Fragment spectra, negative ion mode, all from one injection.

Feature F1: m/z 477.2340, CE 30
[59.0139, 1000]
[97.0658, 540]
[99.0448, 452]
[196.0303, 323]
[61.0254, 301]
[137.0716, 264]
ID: Composition C22H37O11-; not identified further. This scan alone may not settle the call. Confidence 0.94. The spectrum may be mixed. RT 1.7 min.
Annotated peaks: m/z 59.0139 C2H3O2- | m/z 97.0658 C6H9O- | m/z 99.0448 C5H7O2-

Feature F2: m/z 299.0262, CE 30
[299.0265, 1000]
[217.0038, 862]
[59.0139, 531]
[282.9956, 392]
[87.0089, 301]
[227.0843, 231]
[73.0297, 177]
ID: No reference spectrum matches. No confident formula. The spectrum may be mixed. RT 1.7 min.

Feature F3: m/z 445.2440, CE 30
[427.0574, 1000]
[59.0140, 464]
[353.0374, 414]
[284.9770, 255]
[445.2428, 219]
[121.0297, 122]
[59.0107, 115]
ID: Best ion formula, uncertain: C22H37O9-. Another ion of the same compound would help confirm this. Much of the strong signal is not assigned to this ion. The spectrum may be mixed. RT 1.7 min.

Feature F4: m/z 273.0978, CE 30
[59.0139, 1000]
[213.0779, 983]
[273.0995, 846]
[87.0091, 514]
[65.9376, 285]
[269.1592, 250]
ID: Composition C12H17O7-; not identified further. This scan alone may not settle the call. The spectrum may be mixed. RT 1.7 min.

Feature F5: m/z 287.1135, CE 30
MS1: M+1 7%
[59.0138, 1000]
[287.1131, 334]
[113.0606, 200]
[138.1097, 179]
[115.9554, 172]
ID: Best ion formula, uncertain: C13H19O7-. Confidence 0.54. RT 1.7 min.
Annotated peaks: m/z 59.0138 C2H3O2- | m/z 113.0606 C6H9O2- (C7H10O5 lost) | m/z 287.1131 C13H19O7- precursor

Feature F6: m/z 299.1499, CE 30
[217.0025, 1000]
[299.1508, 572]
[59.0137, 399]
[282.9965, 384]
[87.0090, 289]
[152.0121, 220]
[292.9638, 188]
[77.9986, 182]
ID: Best ion formula, uncertain: C15H23O6-. Another ion of the same compound would help confirm this. The spectrum may be mixed. RT 1.7 min.

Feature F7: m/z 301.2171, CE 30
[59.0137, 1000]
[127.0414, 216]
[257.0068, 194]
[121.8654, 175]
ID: Best ion formula, uncertain: C20H29O2-. Confidence 0.54. The spectrum may be mixed. RT 1.7 min.
Annotated peaks: m/z 59.0137 C2H3O2-

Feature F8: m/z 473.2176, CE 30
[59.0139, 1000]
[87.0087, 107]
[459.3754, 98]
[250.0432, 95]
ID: Best ion formula, uncertain: C26H33O8-. This scan alone may not settle the call. Confidence 0.83. The spectrum may be mixed. RT 1.7 min.
Annotated peaks: m/z 59.0139 C2H3O2- | m/z 87.0087 C3H3O3-

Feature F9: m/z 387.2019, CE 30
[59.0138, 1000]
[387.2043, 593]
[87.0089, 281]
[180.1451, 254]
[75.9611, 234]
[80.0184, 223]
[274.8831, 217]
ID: Best ion formula, uncertain: C19H31O8-. Confidence 0.59. The spectrum may be mixed. RT 1.7 min.
Annotated peaks: m/z 59.0138 C2H3O2- | m/z 87.0089 C3H3O3- | m/z 387.2043 C19H31O8- precursor

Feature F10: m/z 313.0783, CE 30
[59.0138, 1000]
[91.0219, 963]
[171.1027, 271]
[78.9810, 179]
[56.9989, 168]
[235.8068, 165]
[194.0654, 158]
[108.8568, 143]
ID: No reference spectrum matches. Tentative formulas, best first: C11H21O6S2- (55% of fragment height). The spectrum may be mixed. RT 1.7 min.

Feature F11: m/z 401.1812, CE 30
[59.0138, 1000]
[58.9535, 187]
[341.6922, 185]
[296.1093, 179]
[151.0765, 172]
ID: Best ion formula, uncertain: C19H29O9-. This scan alone may not settle the call. Confidence 0.83. The spectrum may be mixed. RT 1.7 min.
Annotated peaks: m/z 59.0138 C2H3O2- | m/z 151.0765 C9H11O2-

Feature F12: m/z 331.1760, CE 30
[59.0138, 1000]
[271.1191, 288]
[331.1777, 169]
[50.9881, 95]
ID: Best ion formula, uncertain: C16H27O7-. Confidence 0.78. The spectrum may be mixed. RT 1.7 min.
Annotated peaks: m/z 59.0138 C2H3O2- | m/z 271.1191 C13H19O6- (C3H8O lost) | m/z 331.1777 C16H27O7- precursor

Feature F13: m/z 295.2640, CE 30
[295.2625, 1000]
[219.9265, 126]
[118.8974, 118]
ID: Best ion formula, uncertain: C19H35O2-. This scan alone may not settle the call. The spectrum may be mixed. RT 1.7 min.

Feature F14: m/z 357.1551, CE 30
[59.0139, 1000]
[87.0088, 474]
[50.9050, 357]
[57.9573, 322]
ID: Best ion formula, uncertain: C17H25O8-. Confidence 0.87. The spectrum may be mixed. RT 1.7 min.
Annotated peaks: m/z 59.0139 C2H3O2- | m/z 87.0088 C3H3O3-

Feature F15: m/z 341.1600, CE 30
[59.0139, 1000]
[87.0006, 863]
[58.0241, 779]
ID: Composition C17H25O7-; not identified further. This scan alone may not settle the call. The spectrum may be mixed. RT 1.7 min.

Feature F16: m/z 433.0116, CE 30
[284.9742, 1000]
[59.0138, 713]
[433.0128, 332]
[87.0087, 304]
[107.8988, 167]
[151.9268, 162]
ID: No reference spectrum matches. No confident formula. The spectrum may be mixed. RT 1.7 min.

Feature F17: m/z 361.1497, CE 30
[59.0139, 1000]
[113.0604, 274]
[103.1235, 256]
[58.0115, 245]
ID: Best ion formula, uncertain: C16H25O9-. Confidence 0.85. The spectrum may be mixed. RT 1.7 min.
Annotated peaks: m/z 59.0139 C2H3O2- | m/z 113.0604 C6H9O2-

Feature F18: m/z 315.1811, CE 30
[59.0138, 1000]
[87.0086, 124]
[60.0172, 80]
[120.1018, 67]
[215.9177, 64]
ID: Best ion formula, uncertain: C16H27O6-. Confidence 0.69. The spectrum may be mixed. RT 1.7 min.
Annotated peaks: m/z 59.0138 C2H3O2- | m/z 87.0086 C3H3O3-

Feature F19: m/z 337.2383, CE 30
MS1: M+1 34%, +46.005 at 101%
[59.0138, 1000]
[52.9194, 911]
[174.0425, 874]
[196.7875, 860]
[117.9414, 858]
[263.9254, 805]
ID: Best ion formula, uncertain: C20H33O4-. Much of the strong signal is not assigned to this ion. RT 1.7 min.

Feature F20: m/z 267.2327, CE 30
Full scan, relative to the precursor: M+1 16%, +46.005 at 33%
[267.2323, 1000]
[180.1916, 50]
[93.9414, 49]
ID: Best ion formula, uncertain: C17H31O2-. This scan alone may not settle the call. RT 1.7 min.

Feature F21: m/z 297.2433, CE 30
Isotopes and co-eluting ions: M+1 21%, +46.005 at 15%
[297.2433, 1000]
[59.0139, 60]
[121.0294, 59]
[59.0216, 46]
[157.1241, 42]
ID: Composition C18H33O3-; not identified further. RT 1.7 min.

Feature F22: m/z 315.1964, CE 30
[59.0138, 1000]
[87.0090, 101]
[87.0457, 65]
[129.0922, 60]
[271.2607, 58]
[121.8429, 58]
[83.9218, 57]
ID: Best ion formula, uncertain: C20H27O3-. Confidence 0.65. The spectrum may be mixed. RT 1.7 min.
Annotated peaks: m/z 59.0138 C2H3O2- | m/z 87.0090 C3H3O3- | m/z 87.0457 C4H7O2- | m/z 129.0922 C7H13O2- (C13H14O lost)

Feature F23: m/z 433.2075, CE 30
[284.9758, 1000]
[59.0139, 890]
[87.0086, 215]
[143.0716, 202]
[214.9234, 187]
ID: Best ion formula, uncertain: C20H33O10-. This scan alone may not settle the call. Confidence 0.82. The spectrum may be mixed. RT 1.7 min.
Annotated peaks: m/z 59.0139 C2H3O2- | m/z 87.0086 C3H3O3- | m/z 143.0716 C7H11O3-

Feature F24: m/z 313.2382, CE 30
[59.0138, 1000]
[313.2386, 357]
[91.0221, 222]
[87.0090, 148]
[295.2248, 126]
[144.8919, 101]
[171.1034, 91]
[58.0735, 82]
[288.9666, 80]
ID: Composition C18H33O4-; not identified further. This scan alone may not settle the call. Confidence 0.94. The spectrum may be mixed. RT 1.7 min.
Annotated peaks: m/z 59.0138 C2H3O2- | m/z 87.0090 C3H3O3- | m/z 171.1034 C9H15O3- (C9H18O lost) | m/z 313.2386 C18H33O4- precursor

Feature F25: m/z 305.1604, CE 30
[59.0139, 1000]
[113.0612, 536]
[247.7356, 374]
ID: Best ion formula, uncertain: C14H25O7-. Confidence 0.82. The spectrum may be mixed. RT 1.7 min.
Annotated peaks: m/z 59.0139 C2H3O2- | m/z 113.0612 C6H9O2- (C8H16O5 lost)

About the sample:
Organism or sample type: Caenorhabditis elegans
Acquired on: Thermo Orbitrap ID-X Tribrid
Preparation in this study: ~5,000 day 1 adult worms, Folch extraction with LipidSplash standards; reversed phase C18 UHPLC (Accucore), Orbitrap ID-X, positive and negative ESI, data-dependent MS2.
Genotype: wild type
Time: day 1 adult
Method: negative mode lipidomics, C18
Material: whole worms (day 1 adults)
Medium: NGM plates with OP50, 51 mM NaCl
Project: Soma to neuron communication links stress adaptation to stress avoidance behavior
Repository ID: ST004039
